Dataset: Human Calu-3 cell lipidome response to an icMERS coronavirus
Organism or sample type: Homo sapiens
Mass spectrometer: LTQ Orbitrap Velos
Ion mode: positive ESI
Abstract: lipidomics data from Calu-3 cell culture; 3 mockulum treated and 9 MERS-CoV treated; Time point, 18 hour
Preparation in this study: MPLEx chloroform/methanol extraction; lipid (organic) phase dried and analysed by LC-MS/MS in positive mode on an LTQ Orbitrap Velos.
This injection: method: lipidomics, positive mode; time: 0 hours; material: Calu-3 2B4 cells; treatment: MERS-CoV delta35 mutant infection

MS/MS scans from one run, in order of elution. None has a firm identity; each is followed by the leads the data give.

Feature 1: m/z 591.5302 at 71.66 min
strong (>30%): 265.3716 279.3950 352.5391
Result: Ion formula C38H71O4+; adduct and structure open. A better scan would help confirm this.

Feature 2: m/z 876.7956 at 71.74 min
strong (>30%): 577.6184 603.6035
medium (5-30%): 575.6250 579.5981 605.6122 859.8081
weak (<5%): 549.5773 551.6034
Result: Ion formula C55H106NO6+; adduct and structure open. A better scan would help confirm this.

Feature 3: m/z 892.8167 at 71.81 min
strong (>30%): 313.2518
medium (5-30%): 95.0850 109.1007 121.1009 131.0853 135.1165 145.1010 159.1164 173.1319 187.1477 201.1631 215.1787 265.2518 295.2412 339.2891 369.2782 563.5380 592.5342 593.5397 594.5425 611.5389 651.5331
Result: Tentative composition C56H108NO6+.

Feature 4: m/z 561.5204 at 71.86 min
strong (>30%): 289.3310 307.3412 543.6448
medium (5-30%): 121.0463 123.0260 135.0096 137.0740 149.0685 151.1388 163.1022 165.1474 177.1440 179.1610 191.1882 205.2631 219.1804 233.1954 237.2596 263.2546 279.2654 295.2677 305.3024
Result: Tentative composition C37H69O3+. This ion alone may not settle the call. Much of the strong signal is not assigned to this ion.

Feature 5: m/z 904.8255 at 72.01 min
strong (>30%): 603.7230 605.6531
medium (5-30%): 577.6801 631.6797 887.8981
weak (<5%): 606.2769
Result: Tentative composition C57H110NO6+. A better scan would help confirm this.

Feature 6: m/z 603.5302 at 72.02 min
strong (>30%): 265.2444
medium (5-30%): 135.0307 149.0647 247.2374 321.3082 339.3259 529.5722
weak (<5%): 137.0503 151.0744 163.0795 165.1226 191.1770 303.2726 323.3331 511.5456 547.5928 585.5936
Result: Tentative composition C39H71O4+. Much of the strong signal is not assigned to this ion.

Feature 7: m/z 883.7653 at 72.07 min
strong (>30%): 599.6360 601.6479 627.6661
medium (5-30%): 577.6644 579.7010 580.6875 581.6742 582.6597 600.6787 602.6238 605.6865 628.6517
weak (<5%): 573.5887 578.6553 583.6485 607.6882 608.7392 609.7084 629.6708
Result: Ion formula C55H104NaO6+; adduct and structure open. A better scan would help confirm this.

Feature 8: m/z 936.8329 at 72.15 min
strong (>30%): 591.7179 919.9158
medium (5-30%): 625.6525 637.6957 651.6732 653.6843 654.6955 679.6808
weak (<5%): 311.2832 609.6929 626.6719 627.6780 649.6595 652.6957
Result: Tentative composition C61H110NO5+. A better scan would help confirm this.

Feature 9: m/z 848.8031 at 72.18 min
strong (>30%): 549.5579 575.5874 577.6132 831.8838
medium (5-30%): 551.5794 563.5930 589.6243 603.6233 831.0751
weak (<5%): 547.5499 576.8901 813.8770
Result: Tentative composition C54H106NO5+. A better scan would help confirm this.

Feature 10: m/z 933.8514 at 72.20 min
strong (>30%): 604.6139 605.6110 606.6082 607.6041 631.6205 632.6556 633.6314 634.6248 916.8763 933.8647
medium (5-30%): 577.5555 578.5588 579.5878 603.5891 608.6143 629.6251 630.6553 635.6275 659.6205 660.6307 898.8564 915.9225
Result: Tentative composition C58H113N2O6+. This ion alone may not settle the call.

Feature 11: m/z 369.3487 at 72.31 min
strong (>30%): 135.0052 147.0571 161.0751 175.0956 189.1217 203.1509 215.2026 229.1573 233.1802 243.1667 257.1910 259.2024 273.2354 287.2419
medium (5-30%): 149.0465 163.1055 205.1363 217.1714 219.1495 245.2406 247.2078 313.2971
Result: Ion formula C27H45+; adduct and structure open. A better scan would help confirm this. Much of the strong signal is not assigned to this ion.

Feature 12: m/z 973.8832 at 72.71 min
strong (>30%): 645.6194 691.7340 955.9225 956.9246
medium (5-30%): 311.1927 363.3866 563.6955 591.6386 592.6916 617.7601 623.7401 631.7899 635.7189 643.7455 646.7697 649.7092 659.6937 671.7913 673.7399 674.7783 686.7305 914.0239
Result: Tentative composition C61H117N2O6+. This ion alone may not settle the call.

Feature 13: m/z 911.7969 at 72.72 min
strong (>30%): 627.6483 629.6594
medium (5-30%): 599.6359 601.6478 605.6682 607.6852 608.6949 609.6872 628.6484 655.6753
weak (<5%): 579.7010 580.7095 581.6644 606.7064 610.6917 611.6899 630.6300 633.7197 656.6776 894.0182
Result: Tentative composition C57H108NaO6+. A better scan would help confirm this.

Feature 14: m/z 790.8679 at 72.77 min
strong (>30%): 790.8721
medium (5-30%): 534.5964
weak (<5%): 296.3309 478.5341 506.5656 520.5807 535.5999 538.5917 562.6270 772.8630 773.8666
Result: Tentatively N,N-dioctadecyloctadecan-1-amine oxide, CCCCCCCCCCCCCCCCCC[N+]([O-])(CCCCCCCCCCCCCCCCCC)CCCCCCCCCCCCCCCCCC or a related isomer (C54H111NO, [M+H]+).
Ranked candidates for C54H111NO [M+H]+: N,N-dioctadecyloctadecan-1-amine oxide, CCCCCCCCCCCCCCCCCC[N+]([O-])(CCCCCCCCCCCCCCCCCC)CCCCCCCCCCCCCCCCCC (0.60) | something else (0.40)
Peaks: 790.8721 precursor | 772.8630 C54H110N+ | 562.6270 C39H80N+ | 538.5917 C36H76NO+ | 534.5964 C37H76N+ | 520.5807 C36H74N+ | 506.5656 C35H72N+ | 478.5341 C33H68N+ | 296.3309 C20H42N+

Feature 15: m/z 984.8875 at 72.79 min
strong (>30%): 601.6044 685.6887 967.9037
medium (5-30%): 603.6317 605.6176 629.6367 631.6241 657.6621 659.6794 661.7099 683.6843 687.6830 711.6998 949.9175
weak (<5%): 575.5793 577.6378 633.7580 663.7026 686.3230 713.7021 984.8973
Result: Tentative composition C63H118NO6+.

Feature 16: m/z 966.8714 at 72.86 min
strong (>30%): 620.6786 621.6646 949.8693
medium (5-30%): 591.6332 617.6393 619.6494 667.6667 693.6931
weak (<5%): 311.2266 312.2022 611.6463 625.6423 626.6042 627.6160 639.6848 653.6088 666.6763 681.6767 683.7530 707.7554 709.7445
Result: Tentative composition C63H114NO5+. What was isolated is the M+2 isotope of that ion.

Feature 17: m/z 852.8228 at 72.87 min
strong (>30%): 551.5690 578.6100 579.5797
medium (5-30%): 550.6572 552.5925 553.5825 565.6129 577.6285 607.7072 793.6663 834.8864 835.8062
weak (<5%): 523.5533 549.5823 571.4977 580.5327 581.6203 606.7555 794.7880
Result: Tentative composition C54H108NO5+. What was isolated is the M+2 isotope of that ion.

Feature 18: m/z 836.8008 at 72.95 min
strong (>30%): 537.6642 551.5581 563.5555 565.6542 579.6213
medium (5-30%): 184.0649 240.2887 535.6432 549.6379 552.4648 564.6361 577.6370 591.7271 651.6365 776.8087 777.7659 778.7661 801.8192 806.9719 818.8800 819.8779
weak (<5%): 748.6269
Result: Tentative composition C53H106NO5+. A better scan would help confirm this.

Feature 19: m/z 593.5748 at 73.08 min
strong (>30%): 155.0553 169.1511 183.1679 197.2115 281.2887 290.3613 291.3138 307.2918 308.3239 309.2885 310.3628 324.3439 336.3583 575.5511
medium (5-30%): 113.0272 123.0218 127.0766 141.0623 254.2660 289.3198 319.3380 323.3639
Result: Formula: undetermined. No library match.

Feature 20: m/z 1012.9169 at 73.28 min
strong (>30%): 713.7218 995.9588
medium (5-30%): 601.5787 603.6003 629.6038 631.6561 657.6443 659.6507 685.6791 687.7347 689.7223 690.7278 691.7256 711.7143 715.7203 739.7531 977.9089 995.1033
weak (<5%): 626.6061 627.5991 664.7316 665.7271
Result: Ion formula C65H122NO6+; adduct and structure open. A better scan would help confirm this.

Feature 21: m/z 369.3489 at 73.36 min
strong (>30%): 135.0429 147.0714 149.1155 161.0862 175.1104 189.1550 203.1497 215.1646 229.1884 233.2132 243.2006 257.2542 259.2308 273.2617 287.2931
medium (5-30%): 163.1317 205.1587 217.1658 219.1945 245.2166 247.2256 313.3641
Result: Ion formula C27H45+; adduct and structure open. A better scan would help confirm this. Much of the strong signal is not assigned to this ion.

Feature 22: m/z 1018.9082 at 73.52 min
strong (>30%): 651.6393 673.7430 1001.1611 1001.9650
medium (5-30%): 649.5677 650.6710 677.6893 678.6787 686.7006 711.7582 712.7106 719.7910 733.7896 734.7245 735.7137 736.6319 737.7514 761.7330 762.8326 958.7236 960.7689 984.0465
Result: Tentative composition C67H120NO5+. A better scan would help confirm this.
Peaks: 761.7330 C50H97O4+ | 737.7514 C52H97O+ | 736.6319 C49H84O4+• | 734.7245 C52H94O+• | 651.6393 C46H83O+ | 650.6710 C47H86+•
